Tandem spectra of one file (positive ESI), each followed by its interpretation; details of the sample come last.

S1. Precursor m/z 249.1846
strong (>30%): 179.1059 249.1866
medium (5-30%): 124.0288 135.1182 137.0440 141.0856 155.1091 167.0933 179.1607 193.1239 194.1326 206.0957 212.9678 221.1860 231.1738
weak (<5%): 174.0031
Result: Tentative composition C16H25O2+. Elutes at 359 s.

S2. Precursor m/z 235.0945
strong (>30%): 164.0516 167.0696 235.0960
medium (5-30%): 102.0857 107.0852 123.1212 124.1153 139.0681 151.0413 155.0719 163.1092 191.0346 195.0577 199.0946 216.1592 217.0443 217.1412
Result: Tentative composition C11H16NaO4+. Another ion of the same compound would help confirm this. Elutes at 129 s.

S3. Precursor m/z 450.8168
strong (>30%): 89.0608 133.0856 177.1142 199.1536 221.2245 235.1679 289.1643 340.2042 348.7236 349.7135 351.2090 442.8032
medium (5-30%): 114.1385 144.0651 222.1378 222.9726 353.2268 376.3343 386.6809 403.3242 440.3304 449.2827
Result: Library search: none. No confident formula. By mass alone: 89.0608 C4H9O2+. Often a marker: 89.0608 (polyethylene glycol unit); isomers are possible. Elutes at 399 s.

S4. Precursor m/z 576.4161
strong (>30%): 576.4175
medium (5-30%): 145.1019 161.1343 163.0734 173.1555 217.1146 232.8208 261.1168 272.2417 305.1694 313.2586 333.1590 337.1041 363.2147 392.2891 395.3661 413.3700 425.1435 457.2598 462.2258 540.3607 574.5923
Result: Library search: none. No confident formula. By mass alone: 173.1555 C10H21O2+. Elutes at 413 s.

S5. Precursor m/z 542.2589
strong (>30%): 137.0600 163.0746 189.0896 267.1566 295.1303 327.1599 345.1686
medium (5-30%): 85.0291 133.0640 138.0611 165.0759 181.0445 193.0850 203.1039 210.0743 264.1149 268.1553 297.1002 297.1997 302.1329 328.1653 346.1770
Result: Ion formula C26H40NO11+; adduct and structure open. Elutes at 180 s.
Annotated peaks: m/z 345.1686 C20H25O5+; m/z 295.1303 C19H19O3+; m/z 268.1553 C14H22NO4+; m/z 267.1566 C15H23O4+; m/z 210.0743 C10H12NO4+; m/z 193.0850 C11H13O3+; m/z 189.0896 C12H13O2+; m/z 165.0759 C6H13O5+; m/z 163.0746 C10H11O2+; m/z 137.0600 C8H9O2+; m/z 133.0640 C9H9O+; m/z 85.0291 C4H5O2+

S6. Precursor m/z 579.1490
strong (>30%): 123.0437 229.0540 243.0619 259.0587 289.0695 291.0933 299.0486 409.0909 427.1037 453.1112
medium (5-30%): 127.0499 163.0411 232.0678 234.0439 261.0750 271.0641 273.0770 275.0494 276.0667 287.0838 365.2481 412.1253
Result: Tentative composition C30H27O12+. Likely class: Flavonoids. Elutes at 123 s.
Candidates for C30H26O12 [M+H]+, with the chance of each: Oc1ccc(C2Oc3c(c(O)cc(O)c3-c3c(O)cc(O)c4c3OC(c3ccc(O)c(O)c3)C(O)C4)CC2O)cc1O (0.06); Oc1ccc(C2Oc3c(O)c(O)cc(-c4c(O)cc(O)c5c4OC(c4ccc(O)c(O)c4)C(O)C5)c3CC2O)cc1O (0.04); none of these (0.90)
Annotated peaks: m/z 427.1037 C22H19O9+; m/z 409.0909 C22H17O8+; m/z 289.0695 C15H13O6+; m/z 273.0770 C15H13O5+; m/z 271.0641 C8H15O10+; m/z 261.0750 C14H13O5+; m/z 259.0587 C14H11O5+; m/z 229.0540 C6H13O9+; m/z 123.0437 C7H7O2+

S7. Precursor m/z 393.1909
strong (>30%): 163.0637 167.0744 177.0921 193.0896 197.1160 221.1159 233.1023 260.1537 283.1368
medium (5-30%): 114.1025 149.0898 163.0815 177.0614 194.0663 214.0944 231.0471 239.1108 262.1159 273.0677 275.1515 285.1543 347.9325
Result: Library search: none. No confident formula. Elutes at 178 s.

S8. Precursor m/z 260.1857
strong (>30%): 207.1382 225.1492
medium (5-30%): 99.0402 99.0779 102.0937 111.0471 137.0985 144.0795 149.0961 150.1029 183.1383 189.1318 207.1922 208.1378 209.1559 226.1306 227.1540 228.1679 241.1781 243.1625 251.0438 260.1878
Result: Tentative composition C13H26NO4+. Elutes at 187 s.
Annotated peaks: m/z 260.1878 precursor; m/z 225.1492 C13H21O3+; m/z 207.1382 C13H19O2+; m/z 183.1383 C11H19O2+; m/z 149.0961 C10H13O+; m/z 144.0795 C10H10N+

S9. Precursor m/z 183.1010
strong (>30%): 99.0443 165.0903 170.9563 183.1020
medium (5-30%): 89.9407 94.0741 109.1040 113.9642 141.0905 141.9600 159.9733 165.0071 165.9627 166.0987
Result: Ion C10H15O3+, likely [M+H]+ of C10H14O3; structure open. Elutes at 280 s.

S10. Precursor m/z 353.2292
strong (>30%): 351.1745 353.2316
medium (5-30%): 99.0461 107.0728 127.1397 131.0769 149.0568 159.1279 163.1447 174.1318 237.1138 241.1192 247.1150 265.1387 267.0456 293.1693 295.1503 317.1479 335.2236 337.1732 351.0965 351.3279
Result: Tentative composition C20H33O5+. The call may need more than this one scan. Some main peaks are unassigned, so the spectrum may be mixed. Elutes at 196 s.

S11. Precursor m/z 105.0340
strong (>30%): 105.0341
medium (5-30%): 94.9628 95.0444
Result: Tentative composition C7H5O+. May be an in-source fragment. Elutes at 368 s.

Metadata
Acquired on: maXis
Sample: run type: blank; method: reverse phase C18, positive ESI, Maxis Impact II
Study: Lululemon clothes study
Keywords: clothes, beauty
